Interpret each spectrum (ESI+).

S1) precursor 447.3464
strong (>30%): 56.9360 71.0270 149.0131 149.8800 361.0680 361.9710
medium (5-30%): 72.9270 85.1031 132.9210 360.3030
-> Best ion formula, uncertain: C28H47O4+. Much of the strong signal is not assigned to this ion. RT = 38.7 min

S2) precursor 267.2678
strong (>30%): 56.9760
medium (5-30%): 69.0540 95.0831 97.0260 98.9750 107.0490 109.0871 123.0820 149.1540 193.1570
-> Unassigned. RT = 38.7 min

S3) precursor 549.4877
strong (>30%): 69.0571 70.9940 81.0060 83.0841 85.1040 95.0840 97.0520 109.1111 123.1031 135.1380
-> Best ion formula, uncertain: C35H65O4+. RT = 38.7 min

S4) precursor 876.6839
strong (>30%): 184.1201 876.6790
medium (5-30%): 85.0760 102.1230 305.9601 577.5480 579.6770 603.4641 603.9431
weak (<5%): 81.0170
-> Best ion formula, uncertain: C52H95NO7P+. This scan alone may not settle the call. Much of the strong signal is not assigned to this ion. RT = 38.7 min

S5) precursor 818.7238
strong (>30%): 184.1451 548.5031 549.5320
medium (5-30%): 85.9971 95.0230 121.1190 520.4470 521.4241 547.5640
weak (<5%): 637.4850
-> Best ion formula, uncertain: C51H96NO6+. RT = 38.7 min.
Peaks:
548.5031 = C35H66NO3+

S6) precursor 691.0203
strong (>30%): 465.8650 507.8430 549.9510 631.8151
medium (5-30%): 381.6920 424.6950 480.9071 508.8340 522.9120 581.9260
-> Likely inorganic or metal-containing ion. RT = 38.8 min

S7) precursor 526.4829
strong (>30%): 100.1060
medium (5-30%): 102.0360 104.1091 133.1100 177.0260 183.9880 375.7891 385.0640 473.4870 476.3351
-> Best ion formula, uncertain: C32H64NO4+. Much of the strong signal is not assigned to this ion. RT = 38.8 min

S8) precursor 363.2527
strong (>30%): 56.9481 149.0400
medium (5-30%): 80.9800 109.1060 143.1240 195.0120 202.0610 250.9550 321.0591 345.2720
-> Ion formula C22H35O4+; adduct and structure open. This scan alone may not settle the call. RT = 38.8 min

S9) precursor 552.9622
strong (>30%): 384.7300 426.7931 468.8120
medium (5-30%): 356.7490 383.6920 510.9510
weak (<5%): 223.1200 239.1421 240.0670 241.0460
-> Likely inorganic or metal-containing ion. RT = 38.8 min

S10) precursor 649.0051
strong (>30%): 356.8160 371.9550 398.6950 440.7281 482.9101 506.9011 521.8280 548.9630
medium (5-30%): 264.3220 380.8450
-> Likely inorganic or metal-containing ion. RT = 38.8 min

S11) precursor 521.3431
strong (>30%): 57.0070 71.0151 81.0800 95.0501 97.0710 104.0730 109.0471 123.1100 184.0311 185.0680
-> No annotation. RT = 38.8 min

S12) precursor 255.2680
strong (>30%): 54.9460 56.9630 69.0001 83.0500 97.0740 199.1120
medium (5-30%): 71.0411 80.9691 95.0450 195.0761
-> Unknown. RT = 38.8 min

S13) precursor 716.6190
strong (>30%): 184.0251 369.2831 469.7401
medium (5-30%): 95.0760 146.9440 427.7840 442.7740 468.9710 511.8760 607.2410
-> No confident match or formula. RT = 38.8 min

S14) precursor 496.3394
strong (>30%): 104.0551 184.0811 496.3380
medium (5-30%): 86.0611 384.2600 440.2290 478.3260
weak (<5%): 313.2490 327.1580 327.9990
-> Ion formula C24H51NO7P+; adduct and structure open. This scan alone may not settle the call. RT = 38.8 min

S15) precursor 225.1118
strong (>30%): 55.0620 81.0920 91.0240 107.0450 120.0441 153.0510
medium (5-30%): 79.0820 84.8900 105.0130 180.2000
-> Ion formula C12H17O4+; adduct and structure open. This scan alone may not settle the call. Much of the strong signal is not assigned to this ion. RT = 38.8 min

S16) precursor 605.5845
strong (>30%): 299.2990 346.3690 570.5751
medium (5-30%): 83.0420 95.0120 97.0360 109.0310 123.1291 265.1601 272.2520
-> No confident match or formula. RT = 38.8 min

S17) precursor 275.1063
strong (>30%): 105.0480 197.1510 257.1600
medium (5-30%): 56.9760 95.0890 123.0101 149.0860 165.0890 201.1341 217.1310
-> No confident match or formula. RT = 38.8 min

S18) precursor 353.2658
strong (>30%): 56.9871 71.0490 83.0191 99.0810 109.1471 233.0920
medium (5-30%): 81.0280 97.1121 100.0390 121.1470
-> Not annotated. RT = 38.8 min

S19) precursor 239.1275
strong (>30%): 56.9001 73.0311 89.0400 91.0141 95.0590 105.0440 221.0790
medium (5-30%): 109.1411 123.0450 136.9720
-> Not annotated. RT = 38.8 min

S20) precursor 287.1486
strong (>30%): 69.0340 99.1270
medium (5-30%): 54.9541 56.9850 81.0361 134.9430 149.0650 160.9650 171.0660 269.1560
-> No annotation. RT = 38.8 min

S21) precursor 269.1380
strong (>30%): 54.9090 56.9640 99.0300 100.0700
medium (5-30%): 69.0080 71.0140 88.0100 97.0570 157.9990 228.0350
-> Best ion formula, uncertain: C14H21O5+. This scan alone may not settle the call. Much of the strong signal is not assigned to this ion. RT = 38.8 min

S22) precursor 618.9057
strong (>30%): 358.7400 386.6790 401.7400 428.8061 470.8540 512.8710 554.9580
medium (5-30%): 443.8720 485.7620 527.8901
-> Likely inorganic or metal-containing ion. RT = 38.8 min

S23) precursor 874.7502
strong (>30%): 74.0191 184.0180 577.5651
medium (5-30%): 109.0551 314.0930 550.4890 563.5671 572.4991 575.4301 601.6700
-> Best ion formula, uncertain: C54H100NO7+. This ion alone may not settle the call. RT = 38.9 min

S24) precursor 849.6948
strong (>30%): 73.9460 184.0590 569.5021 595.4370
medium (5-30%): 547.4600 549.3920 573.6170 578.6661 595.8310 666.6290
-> Best ion formula, uncertain: C53H94NaO6+. This scan alone may not settle the call. RT = 38.9 min

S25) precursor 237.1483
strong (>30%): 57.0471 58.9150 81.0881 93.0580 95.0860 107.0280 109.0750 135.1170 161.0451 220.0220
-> No annotation. RT = 38.9 min

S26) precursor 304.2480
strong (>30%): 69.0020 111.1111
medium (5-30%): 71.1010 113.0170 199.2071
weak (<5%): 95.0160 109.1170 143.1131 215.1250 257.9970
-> Best ion formula, uncertain: C16H34NO4+. This ion alone may not settle the call. Much of the strong signal is not assigned to this ion. RT = 38.9 min

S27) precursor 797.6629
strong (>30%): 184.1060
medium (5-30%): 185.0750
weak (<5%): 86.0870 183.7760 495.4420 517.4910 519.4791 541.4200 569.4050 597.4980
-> Best ion formula, uncertain: C49H90NaO6+. This ion alone may not settle the call. RT = 38.9 min

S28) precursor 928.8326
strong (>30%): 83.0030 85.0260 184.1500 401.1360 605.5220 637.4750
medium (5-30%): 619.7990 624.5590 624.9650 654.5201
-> Best ion formula, uncertain: C59H110NO6+. RT = 39.0 min

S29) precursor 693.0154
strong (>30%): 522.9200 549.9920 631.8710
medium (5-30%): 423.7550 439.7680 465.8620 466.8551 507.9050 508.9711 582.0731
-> Likely inorganic or metal-containing ion. RT = 39.0 min

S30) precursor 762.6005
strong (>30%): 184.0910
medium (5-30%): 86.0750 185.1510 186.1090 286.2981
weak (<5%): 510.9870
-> Best ion formula, uncertain: C42H85NO8P+. This scan alone may not settle the call. Much of the strong signal is not assigned to this ion. RT = 39.1 min

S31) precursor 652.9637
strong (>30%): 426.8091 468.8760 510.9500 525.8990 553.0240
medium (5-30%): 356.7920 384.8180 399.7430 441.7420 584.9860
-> Likely inorganic or metal-containing ion. RT = 39.1 min

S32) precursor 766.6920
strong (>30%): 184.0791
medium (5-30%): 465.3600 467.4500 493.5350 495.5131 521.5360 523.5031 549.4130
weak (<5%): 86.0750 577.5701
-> Best ion formula, uncertain: C47H92NO6+. Much of the strong signal is not assigned to this ion. RT = 39.1 min

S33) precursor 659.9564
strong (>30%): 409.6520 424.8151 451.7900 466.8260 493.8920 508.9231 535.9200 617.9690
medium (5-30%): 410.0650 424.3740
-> Likely inorganic or metal-containing ion. RT = 39.1 min

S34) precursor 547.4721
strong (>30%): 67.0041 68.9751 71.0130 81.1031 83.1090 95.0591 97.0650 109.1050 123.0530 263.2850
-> Unknown. RT = 39.1 min

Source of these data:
Source: Homo sapiens
Instrument: Orbitrap Eclipse
Study design: Lipidomics of NIST SRM 1950 reference plasma was used to test a capillary LC/nanoelectrospray method on an Orbitrap Tribrid instrument. MS/MS acquisition in the Orbitrap analyzer was compared with acquisition in the quadrupole linear ion trap (QLT), each in triplicate.
Run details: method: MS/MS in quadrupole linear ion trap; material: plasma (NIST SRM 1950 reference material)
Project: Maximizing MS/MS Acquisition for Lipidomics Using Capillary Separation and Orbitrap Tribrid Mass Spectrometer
